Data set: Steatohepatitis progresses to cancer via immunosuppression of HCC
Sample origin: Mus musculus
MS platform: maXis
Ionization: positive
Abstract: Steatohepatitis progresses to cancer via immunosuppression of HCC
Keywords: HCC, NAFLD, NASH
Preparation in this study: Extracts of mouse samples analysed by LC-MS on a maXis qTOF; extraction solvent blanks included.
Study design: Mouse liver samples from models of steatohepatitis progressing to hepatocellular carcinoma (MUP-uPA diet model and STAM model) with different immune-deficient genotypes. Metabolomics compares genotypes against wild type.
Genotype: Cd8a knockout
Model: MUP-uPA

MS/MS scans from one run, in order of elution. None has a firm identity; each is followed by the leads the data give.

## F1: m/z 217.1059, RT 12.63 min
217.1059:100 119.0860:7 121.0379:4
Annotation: Likely inorganic or metal-containing ion. A better scan would help confirm this.

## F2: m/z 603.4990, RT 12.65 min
603.4984:100[precursor] 601.4792:90 489.3932:54[C31H53O4+] 587.4979:53 585.4893:47[C38H65O4+ loss of H2O] 600.4679:40 279.2323:34[C18H31O2+] 307.2646:29[C20H35O2+] 389.3424:27[C26H45O2+] 490.3986:25 586.4919:18 149.1338:16[C11H17+] 417.3686:15 569.4950:15 471.3822:14[C31H51O3+] 101.0713:11 583.4762:11 135.1188:11
Annotation: Ion formula probably C38H67O5+.

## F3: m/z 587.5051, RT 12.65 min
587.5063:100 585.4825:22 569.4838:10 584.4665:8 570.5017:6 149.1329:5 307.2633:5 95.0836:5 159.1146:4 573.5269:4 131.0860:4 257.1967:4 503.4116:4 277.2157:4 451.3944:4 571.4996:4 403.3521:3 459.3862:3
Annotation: Ion formula probably C38H67O4+. A better scan would help confirm this.

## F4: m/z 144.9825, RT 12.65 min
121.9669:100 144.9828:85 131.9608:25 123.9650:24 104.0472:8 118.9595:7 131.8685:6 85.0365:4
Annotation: Likely inorganic or metal-containing ion.

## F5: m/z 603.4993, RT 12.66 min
601.4814:100 603.4975:78[precursor] 489.3947:78[C31H53O4+] 587.4993:65 600.4670:56 585.4889:52[C38H65O4+ loss of H2O] 490.4030:49 389.3450:46[C26H45O2+] 417.3713:23[C28H49O2+] 279.2377:21 119.0854:21[C9H11+] 307.2627:19[C20H35O2+] 588.5035:16 567.4705:15 586.4907:14 557.4594:14[C36H61O4+ loss of C2H6O] 418.3773:13 523.4512:13[C36H59O2+ loss of C2H8O3]
Annotation: Ion formula probably C38H67O5+. A better scan would help confirm this.

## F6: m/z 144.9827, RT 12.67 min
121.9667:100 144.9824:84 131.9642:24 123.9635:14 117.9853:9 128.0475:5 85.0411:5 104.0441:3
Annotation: Likely inorganic or metal-containing ion.

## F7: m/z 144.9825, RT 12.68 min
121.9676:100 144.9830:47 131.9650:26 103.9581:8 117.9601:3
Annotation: Likely chromium adduct ion: CrC2H7NO3+.

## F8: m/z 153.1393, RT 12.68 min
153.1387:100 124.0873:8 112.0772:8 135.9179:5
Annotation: Ion formula probably C9H17N2+.

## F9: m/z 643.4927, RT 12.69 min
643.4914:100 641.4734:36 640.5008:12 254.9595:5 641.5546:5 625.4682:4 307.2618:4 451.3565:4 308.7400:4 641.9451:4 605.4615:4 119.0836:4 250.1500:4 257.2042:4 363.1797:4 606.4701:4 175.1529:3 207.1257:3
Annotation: Ion formula probably C38H68NaO6+. A better scan would help confirm this.

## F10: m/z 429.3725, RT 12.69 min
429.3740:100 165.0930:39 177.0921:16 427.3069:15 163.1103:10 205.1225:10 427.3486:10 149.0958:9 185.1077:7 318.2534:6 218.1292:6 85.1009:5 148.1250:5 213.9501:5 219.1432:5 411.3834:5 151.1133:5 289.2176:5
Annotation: Ion formula probably C29H49O2+.

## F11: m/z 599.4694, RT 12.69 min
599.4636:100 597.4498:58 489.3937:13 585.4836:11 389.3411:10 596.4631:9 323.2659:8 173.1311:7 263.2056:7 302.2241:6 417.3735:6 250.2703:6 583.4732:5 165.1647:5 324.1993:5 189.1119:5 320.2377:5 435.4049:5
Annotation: Fragments with one fitting formula: 165.1647 C12H21+. No formula scored well. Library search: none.

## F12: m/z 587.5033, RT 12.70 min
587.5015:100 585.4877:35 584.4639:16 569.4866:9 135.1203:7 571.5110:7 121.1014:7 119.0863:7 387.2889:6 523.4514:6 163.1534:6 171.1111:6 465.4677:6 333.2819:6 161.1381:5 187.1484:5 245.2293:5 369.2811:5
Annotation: Ion formula probably C38H67O4+. A better scan would help confirm this.

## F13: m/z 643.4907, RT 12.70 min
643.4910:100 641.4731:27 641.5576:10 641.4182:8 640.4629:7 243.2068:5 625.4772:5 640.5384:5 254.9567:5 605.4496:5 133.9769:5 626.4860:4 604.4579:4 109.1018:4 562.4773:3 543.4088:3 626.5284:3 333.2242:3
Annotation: Ion formula probably C38H68NaO6+. A better scan would help confirm this.

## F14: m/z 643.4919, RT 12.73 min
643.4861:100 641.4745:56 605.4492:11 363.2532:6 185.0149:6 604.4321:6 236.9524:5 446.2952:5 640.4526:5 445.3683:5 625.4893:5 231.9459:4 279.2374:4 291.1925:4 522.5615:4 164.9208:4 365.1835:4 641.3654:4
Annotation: Ion formula probably C38H68NaO6+. A better scan would help confirm this.

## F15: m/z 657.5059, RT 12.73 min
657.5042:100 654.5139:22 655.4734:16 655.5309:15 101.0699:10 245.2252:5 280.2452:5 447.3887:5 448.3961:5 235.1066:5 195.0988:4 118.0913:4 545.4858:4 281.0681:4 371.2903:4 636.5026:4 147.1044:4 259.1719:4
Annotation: Ion formula probably C39H70NaO6+. A better scan would help confirm this.

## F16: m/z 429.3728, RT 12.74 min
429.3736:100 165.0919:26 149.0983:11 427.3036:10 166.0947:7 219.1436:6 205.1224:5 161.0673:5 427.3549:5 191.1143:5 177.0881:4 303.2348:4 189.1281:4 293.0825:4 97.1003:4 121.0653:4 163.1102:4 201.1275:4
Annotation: Ion formula probably C29H49O2+.

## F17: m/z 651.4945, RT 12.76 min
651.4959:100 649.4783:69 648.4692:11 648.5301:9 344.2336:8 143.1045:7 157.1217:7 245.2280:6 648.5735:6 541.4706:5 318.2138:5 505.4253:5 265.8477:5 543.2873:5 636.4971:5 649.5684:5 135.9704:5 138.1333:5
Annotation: Candidate ion formulas, none certain: C37H67N2O7+ (score 0.11, explains 57%). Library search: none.

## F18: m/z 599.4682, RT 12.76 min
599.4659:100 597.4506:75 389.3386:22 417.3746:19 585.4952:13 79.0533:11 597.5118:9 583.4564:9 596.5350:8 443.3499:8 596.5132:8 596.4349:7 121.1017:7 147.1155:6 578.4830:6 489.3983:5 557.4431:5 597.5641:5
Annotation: Fragments with one fitting formula: 121.1017 C9H13+. No formula scored well. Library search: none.

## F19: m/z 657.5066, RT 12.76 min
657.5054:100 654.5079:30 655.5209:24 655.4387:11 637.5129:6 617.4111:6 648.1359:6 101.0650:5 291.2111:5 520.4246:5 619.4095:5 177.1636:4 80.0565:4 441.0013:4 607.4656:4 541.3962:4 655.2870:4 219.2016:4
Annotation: No formula scored well. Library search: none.

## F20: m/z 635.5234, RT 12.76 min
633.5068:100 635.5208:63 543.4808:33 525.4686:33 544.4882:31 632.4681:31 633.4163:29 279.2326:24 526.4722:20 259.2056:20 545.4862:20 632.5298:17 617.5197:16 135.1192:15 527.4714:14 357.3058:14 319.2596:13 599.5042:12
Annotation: Ion formula probably C39H71O6+. A better scan would help confirm this.

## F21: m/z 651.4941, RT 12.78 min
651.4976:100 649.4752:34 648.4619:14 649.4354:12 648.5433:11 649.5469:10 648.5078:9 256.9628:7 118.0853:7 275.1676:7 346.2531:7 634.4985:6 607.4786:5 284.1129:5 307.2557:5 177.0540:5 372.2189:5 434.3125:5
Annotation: Fragments with one fitting formula: 118.0853 C5H12NO2+. No formula scored well. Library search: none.

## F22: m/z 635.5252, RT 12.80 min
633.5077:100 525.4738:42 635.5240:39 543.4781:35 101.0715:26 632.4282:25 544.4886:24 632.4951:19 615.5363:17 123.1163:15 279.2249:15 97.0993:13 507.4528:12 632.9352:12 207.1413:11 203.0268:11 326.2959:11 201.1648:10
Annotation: Ion formula probably C39H71O6+. A better scan would help confirm this.

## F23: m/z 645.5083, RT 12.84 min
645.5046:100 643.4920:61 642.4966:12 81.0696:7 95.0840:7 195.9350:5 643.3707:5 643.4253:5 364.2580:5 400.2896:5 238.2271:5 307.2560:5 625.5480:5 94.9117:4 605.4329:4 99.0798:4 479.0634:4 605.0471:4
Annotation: Ion formula probably C40H69O6+. A better scan would help confirm this.

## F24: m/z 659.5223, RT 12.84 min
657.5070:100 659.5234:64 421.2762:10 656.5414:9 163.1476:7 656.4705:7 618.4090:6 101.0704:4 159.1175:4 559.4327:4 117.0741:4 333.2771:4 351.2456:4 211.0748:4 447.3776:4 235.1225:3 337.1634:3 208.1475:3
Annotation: Ion formula probably C36H71N2O8+. This ion alone may not settle the call.

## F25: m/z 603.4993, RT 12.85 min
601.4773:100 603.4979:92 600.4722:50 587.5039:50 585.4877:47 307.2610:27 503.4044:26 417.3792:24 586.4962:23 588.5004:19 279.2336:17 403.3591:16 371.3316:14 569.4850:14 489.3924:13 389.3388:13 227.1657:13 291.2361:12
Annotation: Ion formula probably C38H67O5+.
